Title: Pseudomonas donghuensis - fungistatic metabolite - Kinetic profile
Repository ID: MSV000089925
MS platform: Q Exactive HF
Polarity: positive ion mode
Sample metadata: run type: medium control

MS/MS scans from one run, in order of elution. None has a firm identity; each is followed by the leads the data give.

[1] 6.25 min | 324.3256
57.0704 13 (C4H9+)
69.0704 24 (C5H9+)
71.0857 10 (C5H11+)
81.0702 10 (C6H9+)
83.0857 26 (C6H11+)
85.1010 7 (C6H13+)
95.0859 13 (C7H11+)
97.1012 21 (C7H13+)
100.0756 9 (C5H10NO+)
111.0812 8 (C7H11O+)
111.1167 10 (C8H15+)
121.1014 7 (C9H13+)
223.1917 8
324.3256 100 (C21H42NO+ precursor)
What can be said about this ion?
Tentatively the lipid FA 21:1 amide (C21H41NO, [M+H]+). Confidence 0.66.

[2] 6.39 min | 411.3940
57.0706 13 (C4H9+)
69.0704 9 (C5H9+)
74.0606 100 (C3H8NO+)
74.0970 31 (C4H12N+)
81.0703 9 (C6H9+)
83.0860 10 (C6H11+)
95.0860 10 (C7H11+)
97.0654 7 (C6H9O+)
97.1018 10 (C7H13+)
238.0631 7
273.7368 5
303.3226 11
321.3147 10 (C22H41O+ (loss of C3H10N2O))
338.3401 11
What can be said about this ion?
Ion formula probably C25H51N2O2+. Confidence 0.83.

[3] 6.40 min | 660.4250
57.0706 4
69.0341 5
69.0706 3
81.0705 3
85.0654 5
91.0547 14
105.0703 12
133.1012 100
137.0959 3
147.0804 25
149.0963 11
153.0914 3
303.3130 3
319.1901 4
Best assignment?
Tentative formulas, best first: C41H58NO6+ (69% of fragment height). Under C41H58NO6+: peaks explained: 149.0963 C10H13O+, 147.0804 C10H11O+, 133.1012 C10H13+, 105.0703 C8H9+, 91.0547 C7H7+, 85.0654 C5H9O+, 69.0341 C4H5O+, 57.0706 C4H9+. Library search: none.

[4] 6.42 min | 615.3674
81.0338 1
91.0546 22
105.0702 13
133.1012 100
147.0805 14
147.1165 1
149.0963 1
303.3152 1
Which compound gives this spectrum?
Tentative formulas, best first: C39H51O6+ (91% of fragment height). The first would be C39H50O6 as [M+H]+. Under C39H51O6+: fragment formulas: 147.0805 C10H11O+, 133.1012 C10H13+, 105.0702 C8H9+, 91.0546 C7H7+. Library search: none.

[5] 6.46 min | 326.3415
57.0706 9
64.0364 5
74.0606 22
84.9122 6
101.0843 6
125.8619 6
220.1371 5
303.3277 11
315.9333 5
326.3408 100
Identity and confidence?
Ion formula probably C21H44NO+. A better scan would help confirm this.

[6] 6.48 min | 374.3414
57.0706 19 (C4H9+)
71.0861 13 (C5H11+)
111.9602 6
146.0966 6 (C10H12N+)
146.1180 6
150.0909 6 (C9H12NO+)
164.0927 9
164.1071 71 (C10H14NO+)
220.1876 10
222.1343 13
222.1564 9
303.3509 6
361.8975 5
374.3416 100 (C25H44NO+ precursor)
Identity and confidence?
Ion C25H44NO+, likely [M+H]+ of C25H43NO; structure open. A better scan would help confirm this. Confidence 0.83.
Ranked candidates for C25H43NO [M+H]+: N-octadecylbenzamide, CCCCCCCCCCCCCCCCCCNC(=O)c1ccccc1 (11%) | none of these (89%)

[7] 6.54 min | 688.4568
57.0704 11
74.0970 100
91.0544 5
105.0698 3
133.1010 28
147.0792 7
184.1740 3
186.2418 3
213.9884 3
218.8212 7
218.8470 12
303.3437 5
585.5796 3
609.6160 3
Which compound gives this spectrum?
By mass alone: 133.1010 C10H13+, 57.0704 C4H9+. Formula: undetermined. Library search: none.

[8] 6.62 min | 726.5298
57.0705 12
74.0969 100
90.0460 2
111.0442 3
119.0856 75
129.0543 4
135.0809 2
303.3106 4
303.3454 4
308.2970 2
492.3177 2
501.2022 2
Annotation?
Tentative formulas, best first: C44H72NO7+ (65% of fragment height). The first would be C44H71NO7 as [M+H]+. Under C44H72NO7+: assigned ions: 129.0543 C6H9O3+, 119.0856 C9H11+, 74.0969 C4H12N+, 57.0705 C4H9+. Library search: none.

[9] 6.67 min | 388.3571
57.0705 28 (C4H9+)
63.9717 6
71.0862 18 (C5H11+)
122.0605 14 (C7H8NO+)
146.0966 9 (C10H12N+)
164.1070 80 (C10H14NO+)
220.0127 12
220.0475 13
388.3568 100 (C26H46NO+ precursor)
Which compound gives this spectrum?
Ion C26H46NO+, likely [M+H]+ of C26H45NO; structure open. Confidence 0.72.

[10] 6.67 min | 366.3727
55.0549 38 (C4H7+)
57.0705 89 (C4H9+)
67.0548 28 (C5H7+)
69.0704 100 (C5H9+)
71.0860 63 (C5H11+)
81.0703 50 (C6H9+)
83.0859 100 (C6H11+)
95.0859 47 (C7H11+)
97.0650 28 (C6H9O+)
97.1015 86 (C7H13+)
109.1014 32 (C8H13+)
111.1170 38 (C8H15+)
135.1167 35 (C10H15+)
366.3728 34 (C24H48NO+ precursor)
What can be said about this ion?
Ion C24H48NO+, likely [M+H]+ of C24H47NO; structure open. Likely class: Fatty Acyls. Confidence 0.95.

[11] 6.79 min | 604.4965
57.0705 37 (C4H9+)
69.0704 9 (C5H9+)
71.0862 27 (C5H11+)
73.0289 28 (C3H5O2+)
74.0970 99
77.0062 7 (C2H5OS+)
85.1014 18 (C6H13+)
97.1012 16 (C7H13+)
105.0007 100 (C3H5O2S+)
123.0110 14 (C3H7O3S+)
218.8880 12
218.9143 30
303.3309 12
345.2083 11
Which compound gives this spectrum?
Ion formula probably C34H70NO5S+. Confidence 0.64.

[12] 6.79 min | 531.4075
55.0185 6 (C3H3O+)
55.0549 3
57.0705 38 (C4H9+)
58.9957 3
69.0704 6 (C5H9+)
71.0861 29 (C5H11+)
73.0289 26 (C3H5O2+)
77.0060 7 (C2H5OS+)
83.0860 4
85.1016 18 (C6H13+)
97.1013 6 (C7H13+)
105.0007 100 (C3H5O2S+)
111.1166 3
123.0113 3
Which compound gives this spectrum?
[M+H]+ of C30H58O5S; probably CCCCCCCCCCCCOC(=O)CCSCCC(=O)OCCCCCCC(O)CCCCC or a near isomer. Likely class: Carboxylic acids and derivatives. Confidence 0.87.
Ranked candidates for C30H58O5S [M+H]+: Didodecyl 3,3'-sulphinylbispropionate, CCCCCCCCCCCCOC(=O)CC[S+]([O-])CCC(=O)OCCCCCCCCCCCC (30%) | CCCCCCCCCCCCOC(=O)CCSCCC(=O)OCCCCCCC(O)CCCCC (5%) | CCCCCCCCCCCCOC(=O)CCSCC(O)C(=O)OCCCCCCCCCCCC (4%) | CC(C)CCCCCCCCCOC(=O)CC[S+]([O-])CCC(=O)OCCCCCCCCCC(C)C (in silico) (3%) | CCCCCCCCCCCCOC(=O)CCSCCC(=O)OCCCCCCCCCCCCO (in silico) (3%) | none of these (55%)

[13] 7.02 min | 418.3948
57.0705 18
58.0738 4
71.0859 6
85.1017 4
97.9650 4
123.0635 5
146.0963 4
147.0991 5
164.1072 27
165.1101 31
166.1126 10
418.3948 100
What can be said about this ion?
By mass alone: 164.1072 C10H14NO+, 146.0963 C10H12N+, 85.1017 C6H13+, 71.0859 C5H11+. Formula: undetermined. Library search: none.

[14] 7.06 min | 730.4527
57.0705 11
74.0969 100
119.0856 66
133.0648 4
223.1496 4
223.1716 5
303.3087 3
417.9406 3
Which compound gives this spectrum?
By mass alone: 119.0856 C9H11+, 74.0969 C4H12N+. Tentative formulas, best first: C36H69NNaO10S+ (71% of fragment height); C41H64NO10+ (64% of fragment height). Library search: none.

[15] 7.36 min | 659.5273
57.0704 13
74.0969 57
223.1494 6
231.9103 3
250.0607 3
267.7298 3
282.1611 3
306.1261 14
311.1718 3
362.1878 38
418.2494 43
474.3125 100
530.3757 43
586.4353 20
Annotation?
By mass alone: 74.0969 C4H12N+, 57.0704 C4H9+. Formula: undetermined. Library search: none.

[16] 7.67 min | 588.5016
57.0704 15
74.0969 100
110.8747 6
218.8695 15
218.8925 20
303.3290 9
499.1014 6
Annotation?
By mass alone: 74.0969 C4H12N+, 57.0704 C4H9+. Tentative formulas, best first: C34H70NO4S+ (46% of fragment height). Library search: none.

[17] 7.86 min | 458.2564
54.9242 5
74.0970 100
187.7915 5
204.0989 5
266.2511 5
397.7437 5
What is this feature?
By mass alone: 74.0970 C4H12N+. Tentative formulas, best first: C23H40NO6S+ (57% of fragment height). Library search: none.

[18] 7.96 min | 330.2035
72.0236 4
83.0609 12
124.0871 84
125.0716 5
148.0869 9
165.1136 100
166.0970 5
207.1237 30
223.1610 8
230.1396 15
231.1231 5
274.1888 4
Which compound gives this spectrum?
By mass alone: 165.1136 C8H13N4+, 124.0871 C6H10N3+, 83.0609 C4H7N2+. Formula: undetermined. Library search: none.

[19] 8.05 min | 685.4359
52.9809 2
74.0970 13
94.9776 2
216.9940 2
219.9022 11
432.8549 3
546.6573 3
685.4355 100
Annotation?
Ion formula C42H63NaO4P+; adduct and structure open. Another ion of the same compound would help confirm this.

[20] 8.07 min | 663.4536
55.0282 4
57.0705 24 (C4H9+)
147.1167 2
251.0481 2
303.3334 4
327.0776 37 (C18H16O4P+)
383.1399 53 (C22H24O4P+)
439.2031 67 (C26H32O4P+)
495.1800 2
495.2653 100 (C30H40O4P+ (loss of C12H24))
495.3514 2
551.2355 2
551.3283 35 (C34H48O4P+ (loss of C8H16))
607.3890 8
Best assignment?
[M+H]+ of C42H63O4P; probably Tris(2,4-di-tert-butylphenyl)phosphate, CC(C)(C)c1ccc(OP(=O)(Oc2ccc(C(C)(C)C)cc2C(C)(C)C)Oc2ccc(C(C)(C)C)cc2C(C)(C)C)c(C(C)(C)C)c1 or a near isomer. Likely class: Organic phosphoric acids and derivatives. Confidence 0.79.
Ranked candidates for C42H63O4P [M+H]+: Tris(2,4-di-tert-butylphenyl)phosphate, CC(C)(C)c1ccc(OP(=O)(Oc2ccc(C(C)(C)C)cc2C(C)(C)C)Oc2ccc(C(C)(C)C)cc2C(C)(C)C)c(C(C)(C)C)c1 (31%) | tris(3,5-ditert-butylphenyl) phosphate, CC(C)(C)c1cc(OP(=O)(Oc2cc(C(C)(C)C)cc(C(C)(C)C)c2)Oc2cc(C(C)(C)C)cc(C(C)(C)C)c2)cc(C(C)(C)C)c1 (5%) | tris[2-(2,4,4-trimethylpentan-2-yl)phenyl] phosphate, CC(C)(C)CC(C)(C)c1ccccc1OP(=O)(Oc1ccccc1C(C)(C)CC(C)(C)C)Oc1ccccc1C(C)(C)CC(C)(C)C (5%) | none of these (59%)

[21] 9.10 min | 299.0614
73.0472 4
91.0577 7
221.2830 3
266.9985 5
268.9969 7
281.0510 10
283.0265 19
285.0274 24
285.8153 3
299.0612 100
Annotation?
Likely metal adduct ion. Confidence 0.52.
